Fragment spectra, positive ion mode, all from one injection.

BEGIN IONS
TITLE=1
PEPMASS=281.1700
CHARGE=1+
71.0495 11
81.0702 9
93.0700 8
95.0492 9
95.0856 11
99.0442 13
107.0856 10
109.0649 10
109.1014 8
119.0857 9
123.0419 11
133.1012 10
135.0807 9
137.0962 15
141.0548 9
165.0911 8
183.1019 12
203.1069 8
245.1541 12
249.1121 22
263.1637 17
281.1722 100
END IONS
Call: By mass alone: 119.0857 C9H11+, 109.1014 C8H13+, 107.0856 C8H11+, 95.0856 C7H11+, 93.0700 C7H9+, 81.0702 C6H9+. No confident formula. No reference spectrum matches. Elutes at 2.9 min.

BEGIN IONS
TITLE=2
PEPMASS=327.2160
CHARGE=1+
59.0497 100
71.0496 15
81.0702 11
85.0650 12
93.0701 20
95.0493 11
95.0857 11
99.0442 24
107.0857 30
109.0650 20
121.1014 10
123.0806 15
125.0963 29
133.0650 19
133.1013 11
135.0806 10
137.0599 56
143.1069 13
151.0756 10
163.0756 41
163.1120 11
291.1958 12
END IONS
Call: C18H31O5+; most likely C18H30O5 as [M+H]+. No structure assigned. Elutes at 2.9 min.
Fragment ions: m/z 291.1958 C18H27O3+ | m/z 163.1120 C11H15O+ | m/z 163.0756 C10H11O2+ | m/z 151.0756 C9H11O2+ | m/z 143.1069 C8H15O2+ | m/z 137.0599 C8H9O2+ | m/z 135.0806 C9H11O+ | m/z 133.0650 C9H9O+ | m/z 109.0650 C7H9O+ | m/z 107.0857 C8H11+ | m/z 99.0442 C5H7O2+ | m/z 95.0857 C7H11+ | m/z 95.0493 C6H7O+ | m/z 93.0701 C7H9+ | m/z 85.0650 C5H9O+ | m/z 81.0702 C6H9+ | m/z 71.0496 C4H7O+ | m/z 59.0497 C3H7O+

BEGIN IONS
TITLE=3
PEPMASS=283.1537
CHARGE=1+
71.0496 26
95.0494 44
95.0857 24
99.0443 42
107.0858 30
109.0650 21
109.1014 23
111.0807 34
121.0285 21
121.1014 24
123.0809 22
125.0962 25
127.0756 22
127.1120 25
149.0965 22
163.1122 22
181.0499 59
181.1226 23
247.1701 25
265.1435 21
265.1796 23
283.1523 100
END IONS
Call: C15H23O5+; most likely C15H22O5 as [M+H]+. No structure assigned. Elutes at 2.9 min.
Fragment ions: m/z 283.1523 precursor | m/z 265.1435 C15H21O4+ | m/z 181.1226 C11H17O2+ | m/z 181.0499 C9H9O4+ | m/z 163.1122 C11H15O+ | m/z 149.0965 C10H13O+ | m/z 127.1120 C8H15O+ | m/z 127.0756 C7H11O2+ | m/z 121.0285 C7H5O2+ | m/z 111.0807 C7H11O+ | m/z 109.1014 C8H13+ | m/z 109.0650 C7H9O+ | m/z 107.0858 C8H11+ | m/z 99.0443 C5H7O2+ | m/z 95.0857 C7H11+ | m/z 95.0494 C6H7O+ | m/z 71.0496 C4H7O+

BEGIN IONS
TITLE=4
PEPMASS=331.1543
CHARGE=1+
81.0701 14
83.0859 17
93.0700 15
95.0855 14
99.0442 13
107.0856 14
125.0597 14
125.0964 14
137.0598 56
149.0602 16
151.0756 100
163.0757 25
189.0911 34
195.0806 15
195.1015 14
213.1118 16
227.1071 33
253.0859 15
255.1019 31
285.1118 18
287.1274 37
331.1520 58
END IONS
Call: C19H23O5+; most likely C19H22O5 as [M+H]+. No structure assigned. Elutes at 3.0 min.
Fragment ions: m/z 331.1520 precursor | m/z 287.1274 C17H19O4+ | m/z 285.1118 C17H17O4+ | m/z 255.1019 C16H15O3+ | m/z 253.0859 C16H13O3+ | m/z 227.1071 C15H15O2+ | m/z 213.1118 C11H17O4+ | m/z 195.1015 C11H15O3+ | m/z 195.0806 C14H11O+ | m/z 189.0911 C12H13O2+ | m/z 163.0757 C10H11O2+ | m/z 151.0756 C9H11O2+ | m/z 149.0602 C9H9O2+ | m/z 137.0598 C8H9O2+ | m/z 125.0597 C7H9O2+ | m/z 107.0856 C8H11+ | m/z 99.0442 C5H7O2+ | m/z 95.0855 C7H11+ | m/z 93.0700 C7H9+ | m/z 83.0859 C6H11+ | m/z 81.0701 C6H9+

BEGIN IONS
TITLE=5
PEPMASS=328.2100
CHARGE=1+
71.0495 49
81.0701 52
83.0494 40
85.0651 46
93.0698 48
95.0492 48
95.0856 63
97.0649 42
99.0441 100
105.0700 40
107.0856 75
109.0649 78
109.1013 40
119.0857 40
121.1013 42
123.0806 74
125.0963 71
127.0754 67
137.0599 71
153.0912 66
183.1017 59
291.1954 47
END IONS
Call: Tentative composition C17H30NO5+. This ion alone may not settle the call. Elutes at 3.1 min.
Fragment ions: m/z 183.1017 C10H15O3+ | m/z 153.0912 C9H13O2+ | m/z 137.0599 C8H9O2+ | m/z 127.0754 C7H11O2+ | m/z 119.0857 C9H11+ | m/z 109.1013 C8H13+ | m/z 109.0649 C7H9O+ | m/z 107.0856 C8H11+ | m/z 105.0700 C8H9+ | m/z 99.0441 C5H7O2+ | m/z 97.0649 C6H9O+ | m/z 95.0856 C7H11+ | m/z 95.0492 C6H7O+ | m/z 93.0698 C7H9+ | m/z 85.0651 C5H9O+ | m/z 83.0494 C5H7O+ | m/z 81.0701 C6H9+ | m/z 71.0495 C4H7O+

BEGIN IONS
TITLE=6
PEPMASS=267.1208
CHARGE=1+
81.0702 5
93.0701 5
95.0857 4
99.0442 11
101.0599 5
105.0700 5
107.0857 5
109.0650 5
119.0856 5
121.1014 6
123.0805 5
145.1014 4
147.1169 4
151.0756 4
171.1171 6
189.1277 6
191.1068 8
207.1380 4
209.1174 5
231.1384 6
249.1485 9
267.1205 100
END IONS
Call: C12H20NaO5+; most likely C12H20O5 as [M+Na]+. No structure assigned. Elutes at 3.0 min.
Fragment ions: m/z 267.1205 precursor | m/z 209.1174 C12H17O3+ | m/z 191.1068 C12H15O2+ | m/z 151.0756 C9H11O2+ | m/z 147.1169 C11H15+ | m/z 145.1014 C11H13+ | m/z 119.0856 C9H11+ | m/z 109.0650 C7H9O+ | m/z 107.0857 C8H11+ | m/z 105.0700 C8H9+ | m/z 101.0599 C5H9O2+ | m/z 99.0442 C5H7O2+ | m/z 95.0857 C7H11+ | m/z 93.0701 C7H9+ | m/z 81.0702 C6H9+

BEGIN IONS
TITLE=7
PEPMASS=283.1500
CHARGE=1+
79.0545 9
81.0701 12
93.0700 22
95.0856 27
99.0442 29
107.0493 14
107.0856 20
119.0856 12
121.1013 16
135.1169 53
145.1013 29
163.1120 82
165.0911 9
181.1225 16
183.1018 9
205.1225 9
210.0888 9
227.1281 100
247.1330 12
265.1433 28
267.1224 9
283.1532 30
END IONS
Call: By mass alone: 145.1013 C11H13+, 119.0856 C9H11+, 107.0856 C8H11+, 95.0856 C7H11+, 93.0700 C7H9+, 81.0701 C6H9+, 79.0545 C6H7+. Candidate ion formulas, none certain: C13H24NaO5+ (93% of fragment height). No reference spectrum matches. Elutes at 3.1 min.

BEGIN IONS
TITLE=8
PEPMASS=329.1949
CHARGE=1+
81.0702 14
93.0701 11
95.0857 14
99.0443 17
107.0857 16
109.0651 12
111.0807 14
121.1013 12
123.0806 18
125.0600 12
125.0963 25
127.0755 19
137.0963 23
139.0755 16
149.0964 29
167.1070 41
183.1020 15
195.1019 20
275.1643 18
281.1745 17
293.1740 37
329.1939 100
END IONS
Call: C17H29O6+; most likely C17H28O6 as [M+H]+. No structure assigned. Elutes at 2.8 min.
Fragment ions: m/z 329.1939 precursor | m/z 293.1740 C17H25O4+ | m/z 281.1745 C16H25O4+ | m/z 275.1643 C17H23O3+ | m/z 195.1019 C11H15O3+ | m/z 183.1020 C10H15O3+ | m/z 167.1070 C10H15O2+ | m/z 149.0964 C10H13O+ | m/z 139.0755 C8H11O2+ | m/z 137.0963 C9H13O+ | m/z 127.0755 C7H11O2+ | m/z 125.0600 C7H9O2+ | m/z 111.0807 C7H11O+ | m/z 109.0651 C7H9O+ | m/z 107.0857 C8H11+ | m/z 99.0443 C5H7O2+ | m/z 95.0857 C7H11+ | m/z 93.0701 C7H9+ | m/z 81.0702 C6H9+

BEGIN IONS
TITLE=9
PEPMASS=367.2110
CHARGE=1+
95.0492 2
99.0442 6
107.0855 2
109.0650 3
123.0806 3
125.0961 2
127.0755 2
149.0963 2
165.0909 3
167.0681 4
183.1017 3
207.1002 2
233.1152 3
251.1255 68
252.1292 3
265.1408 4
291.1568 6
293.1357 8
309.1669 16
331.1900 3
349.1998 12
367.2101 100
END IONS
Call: Reads as magnesium adduct ion (MgC16H36O5Cl+). Elutes at 3.0 min.

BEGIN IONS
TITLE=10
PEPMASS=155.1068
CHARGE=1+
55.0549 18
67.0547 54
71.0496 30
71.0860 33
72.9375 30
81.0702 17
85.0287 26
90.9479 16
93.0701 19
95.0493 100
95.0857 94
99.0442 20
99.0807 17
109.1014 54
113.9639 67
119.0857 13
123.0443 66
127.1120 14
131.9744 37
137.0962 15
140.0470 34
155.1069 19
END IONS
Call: C9H15O2+; most likely C9H14O2 as [M+H]+. No structure assigned. Elutes at 2.9 min.
Fragment ions: m/z 155.1069 precursor | m/z 137.0962 C9H13O+ | m/z 127.1120 C8H15O+ | m/z 119.0857 C9H11+ | m/z 109.1014 C8H13+ | m/z 99.0807 C6H11O+ | m/z 99.0442 C5H7O2+ | m/z 95.0857 C7H11+ | m/z 95.0493 C6H7O+ | m/z 93.0701 C7H9+ | m/z 85.0287 C4H5O2+ | m/z 81.0702 C6H9+ | m/z 71.0860 C5H11+ | m/z 71.0496 C4H7O+ | m/z 67.0547 C5H7+ | m/z 55.0549 C4H7+

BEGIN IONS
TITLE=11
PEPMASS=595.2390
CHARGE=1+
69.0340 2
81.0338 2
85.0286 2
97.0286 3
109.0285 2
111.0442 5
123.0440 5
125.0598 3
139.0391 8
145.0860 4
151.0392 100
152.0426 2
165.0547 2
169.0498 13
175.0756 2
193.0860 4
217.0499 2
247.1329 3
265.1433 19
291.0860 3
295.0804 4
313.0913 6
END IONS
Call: Tentative composition C29H39O13+. Elutes at 3.0 min.
Fragment ions: m/z 313.0913 C14H17O8+ | m/z 265.1433 C15H21O4+ | m/z 169.0498 C8H9O4+ | m/z 151.0392 C8H7O3+ | m/z 145.0860 C7H13O3+ | m/z 139.0391 C7H7O3+ | m/z 123.0440 C7H7O2+ | m/z 111.0442 C6H7O2+

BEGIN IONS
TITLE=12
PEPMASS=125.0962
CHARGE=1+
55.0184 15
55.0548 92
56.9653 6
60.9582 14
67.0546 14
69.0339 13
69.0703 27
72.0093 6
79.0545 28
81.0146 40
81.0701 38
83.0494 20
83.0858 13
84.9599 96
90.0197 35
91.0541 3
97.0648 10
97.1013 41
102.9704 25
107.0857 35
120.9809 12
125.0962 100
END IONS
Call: Composition C8H13O+; not identified further. Elutes at 3.0 min.
Fragment ions: m/z 107.0857 C8H11+ | m/z 97.1013 C7H13+ | m/z 97.0648 C6H9O+ | m/z 83.0858 C6H11+ | m/z 83.0494 C5H7O+ | m/z 81.0701 C6H9+ | m/z 79.0545 C6H7+ | m/z 69.0703 C5H9+ | m/z 69.0339 C4H5O+ | m/z 67.0546 C5H7+ | m/z 55.0548 C4H7+ | m/z 55.0184 C3H3O+

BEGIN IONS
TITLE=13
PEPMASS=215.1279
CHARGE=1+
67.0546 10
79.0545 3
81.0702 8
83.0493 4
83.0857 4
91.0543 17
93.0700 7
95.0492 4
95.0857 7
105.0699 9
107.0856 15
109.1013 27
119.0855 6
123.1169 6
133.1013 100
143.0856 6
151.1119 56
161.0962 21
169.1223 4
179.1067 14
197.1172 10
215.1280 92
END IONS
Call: A weak lead: FA 11:2;O2, C11H18O4, [M+H]+. Elutes at 3.1 min.
Fragment ions: m/z 215.1280 precursor | m/z 197.1172 C11H17O3+ | m/z 179.1067 C11H15O2+ | m/z 169.1223 C10H17O2+ | m/z 161.0962 C11H13O+ | m/z 151.1119 C10H15O+ | m/z 143.0856 C11H11+ | m/z 123.1169 C9H15+ | m/z 119.0855 C9H11+ | m/z 109.1013 C8H13+ | m/z 107.0856 C8H11+ | m/z 105.0699 C8H9+ | m/z 95.0857 C7H11+ | m/z 93.0700 C7H9+ | m/z 91.0543 C7H7+ | m/z 83.0857 C6H11+ | m/z 81.0702 C6H9+ | m/z 67.0546 C5H7+

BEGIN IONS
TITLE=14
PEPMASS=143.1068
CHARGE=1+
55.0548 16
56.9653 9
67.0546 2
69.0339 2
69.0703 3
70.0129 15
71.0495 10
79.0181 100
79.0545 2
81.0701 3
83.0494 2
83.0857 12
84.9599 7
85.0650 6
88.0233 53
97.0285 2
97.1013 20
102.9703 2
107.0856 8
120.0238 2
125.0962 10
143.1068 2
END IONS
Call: C8H15O2+; most likely C8H14O2 as [M+H]+. No structure assigned. Some main peaks are unassigned, so the spectrum may be mixed. Elutes at 3.0 min.

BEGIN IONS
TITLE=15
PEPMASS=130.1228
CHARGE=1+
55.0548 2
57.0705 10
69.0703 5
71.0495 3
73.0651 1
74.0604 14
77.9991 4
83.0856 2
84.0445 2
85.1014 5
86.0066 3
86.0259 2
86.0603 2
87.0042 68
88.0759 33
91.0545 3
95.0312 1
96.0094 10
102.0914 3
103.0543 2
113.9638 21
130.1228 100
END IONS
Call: C7H16NO+; most likely C7H15NO as [M+H]+. No structure assigned. Elutes at 2.8 min.

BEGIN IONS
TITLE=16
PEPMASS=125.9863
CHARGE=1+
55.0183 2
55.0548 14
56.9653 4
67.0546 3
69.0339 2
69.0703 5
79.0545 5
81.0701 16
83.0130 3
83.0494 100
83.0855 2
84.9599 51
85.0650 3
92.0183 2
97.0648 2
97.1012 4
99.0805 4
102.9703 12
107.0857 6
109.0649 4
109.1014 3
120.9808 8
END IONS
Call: No confident formula. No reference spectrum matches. Elutes at 3.1 min.

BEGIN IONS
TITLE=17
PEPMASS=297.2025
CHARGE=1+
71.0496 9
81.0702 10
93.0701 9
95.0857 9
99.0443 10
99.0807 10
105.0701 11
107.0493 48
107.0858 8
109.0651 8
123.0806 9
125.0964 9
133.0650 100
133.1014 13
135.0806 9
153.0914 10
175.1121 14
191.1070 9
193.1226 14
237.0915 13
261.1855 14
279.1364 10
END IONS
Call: By mass alone: 95.0857 C7H11+, 93.0701 C7H9+, 81.0702 C6H9+. No confident formula. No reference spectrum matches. Elutes at 2.9 min.

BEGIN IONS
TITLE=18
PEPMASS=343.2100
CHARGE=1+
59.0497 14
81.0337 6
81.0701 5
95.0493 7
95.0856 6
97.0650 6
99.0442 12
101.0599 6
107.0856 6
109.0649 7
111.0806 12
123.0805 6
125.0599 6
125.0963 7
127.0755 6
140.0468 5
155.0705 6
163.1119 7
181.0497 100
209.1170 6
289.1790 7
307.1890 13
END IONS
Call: C18H31O6+; most likely C18H30O6 as [M+H]+. No structure assigned. Elutes at 3.0 min.
Fragment ions: m/z 307.1890 C18H27O4+ | m/z 289.1790 C18H25O3+ | m/z 209.1170 C12H17O3+ | m/z 181.0497 C9H9O4+ | m/z 163.1119 C11H15O+ | m/z 155.0705 C8H11O3+ | m/z 127.0755 C7H11O2+ | m/z 125.0599 C7H9O2+ | m/z 111.0806 C7H11O+ | m/z 109.0649 C7H9O+ | m/z 107.0856 C8H11+ | m/z 101.0599 C5H9O2+ | m/z 99.0442 C5H7O2+ | m/z 97.0650 C6H9O+ | m/z 95.0856 C7H11+ | m/z 95.0493 C6H7O+ | m/z 81.0701 C6H9+ | m/z 81.0337 C5H5O+ | m/z 59.0497 C3H7O+

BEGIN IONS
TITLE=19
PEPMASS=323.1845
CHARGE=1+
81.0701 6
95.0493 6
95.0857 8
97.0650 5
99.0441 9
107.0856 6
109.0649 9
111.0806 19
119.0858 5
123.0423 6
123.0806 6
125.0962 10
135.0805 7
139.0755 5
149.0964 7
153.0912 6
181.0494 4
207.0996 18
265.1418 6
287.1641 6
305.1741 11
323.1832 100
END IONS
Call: Composition C18H27O5+; not identified further. This scan alone may not settle the call. Elutes at 2.9 min.
Fragment ions: m/z 323.1832 precursor | m/z 305.1741 C18H25O4+ | m/z 287.1641 C18H23O3+ | m/z 181.0494 C9H9O4+ | m/z 153.0912 C9H13O2+ | m/z 149.0964 C10H13O+ | m/z 139.0755 C8H11O2+ | m/z 135.0805 C9H11O+ | m/z 119.0858 C9H11+ | m/z 111.0806 C7H11O+ | m/z 109.0649 C7H9O+ | m/z 107.0856 C8H11+ | m/z 99.0441 C5H7O2+ | m/z 97.0650 C6H9O+ | m/z 95.0857 C7H11+ | m/z 95.0493 C6H7O+ | m/z 81.0701 C6H9+

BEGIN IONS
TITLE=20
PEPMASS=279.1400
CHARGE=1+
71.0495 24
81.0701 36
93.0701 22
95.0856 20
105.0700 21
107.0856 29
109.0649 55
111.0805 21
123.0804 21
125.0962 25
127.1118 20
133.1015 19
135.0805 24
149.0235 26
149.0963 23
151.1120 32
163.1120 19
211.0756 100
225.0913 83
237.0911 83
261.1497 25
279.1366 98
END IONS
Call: C19H19O2+; most likely C19H18O2 as [M+H]+. No structure assigned. This scan alone may not settle the call. Elutes at 3.1 min.
Fragment ions: m/z 279.1366 precursor | m/z 237.0911 C16H13O2+ | m/z 225.0913 C15H13O2+ | m/z 211.0756 C14H11O2+ | m/z 163.1120 C11H15O+ | m/z 149.0963 C10H13O+ | m/z 135.0805 C9H11O+ | m/z 111.0805 C7H11O+ | m/z 109.0649 C7H9O+ | m/z 107.0856 C8H11+ | m/z 105.0700 C8H9+ | m/z 95.0856 C7H11+ | m/z 93.0701 C7H9+ | m/z 81.0701 C6H9+ | m/z 71.0495 C4H7O+
Chance of each structure for C19H18O2 [M+H]+: 0.30 Oc1ccc2cc1Oc1ccc(cc1)CCC=CC=CC2 | 0.70 other

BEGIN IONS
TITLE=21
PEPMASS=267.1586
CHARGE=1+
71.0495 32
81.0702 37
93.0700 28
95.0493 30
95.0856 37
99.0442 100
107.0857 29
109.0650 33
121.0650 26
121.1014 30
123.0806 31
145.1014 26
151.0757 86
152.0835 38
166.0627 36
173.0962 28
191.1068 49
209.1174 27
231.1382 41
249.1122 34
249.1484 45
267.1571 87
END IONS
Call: Neutral losses: H2O to 249.1484, 2 H2O to 231.1382. Candidate ion formulas, none certain: C15H23O4+ (95% of fragment height). Under C15H23O4+: assigned ions: 249.1484 C15H21O3+, 231.1382 C15H19O2+, 209.1174 C12H17O3+, 191.1068 C12H15O2+, 173.0962 C12H13O+, 151.0757 C9H11O2+, 145.1014 C11H13+, 121.0650 C8H9O+, 109.0650 C7H9O+, 107.0857 C8H11+, 99.0442 C5H7O2+, 95.0856 C7H11+, 95.0493 C6H7O+, 93.0700 C7H9+, 81.0702 C6H9+, 71.0495 C4H7O+. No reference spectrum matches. Elutes at 3.1 min.

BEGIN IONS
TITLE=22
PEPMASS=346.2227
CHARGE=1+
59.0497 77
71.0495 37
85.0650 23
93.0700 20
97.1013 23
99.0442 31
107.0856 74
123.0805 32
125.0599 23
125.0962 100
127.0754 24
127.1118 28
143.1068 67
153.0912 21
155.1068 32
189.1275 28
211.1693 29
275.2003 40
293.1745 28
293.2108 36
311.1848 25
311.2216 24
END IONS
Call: C17H32NO6+; most likely C17H28O6 as [M+NH4]+. No structure assigned. Elutes at 3.0 min.
Fragment ions: m/z 311.1848 C17H27O5+ | m/z 293.1745 C17H25O4+ | m/z 211.1693 C13H23O2+ | m/z 189.1275 C13H17O+ | m/z 155.1068 C9H15O2+ | m/z 153.0912 C9H13O2+ | m/z 143.1068 C8H15O2+ | m/z 127.1118 C8H15O+ | m/z 127.0754 C7H11O2+ | m/z 125.0599 C7H9O2+ | m/z 107.0856 C8H11+ | m/z 99.0442 C5H7O2+ | m/z 97.1013 C7H13+ | m/z 93.0700 C7H9+ | m/z 85.0650 C5H9O+ | m/z 71.0495 C4H7O+ | m/z 59.0497 C3H7O+

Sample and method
Organism: Homo sapiens
Acquired on: Q Exactive
Extract: ethanol-water (9:1)
Material: oral cavity
Clinical group: healthy
Method: C18 positive ESI, Q Exactive
Title: Amerindians UrbanizationGradient
MassIVE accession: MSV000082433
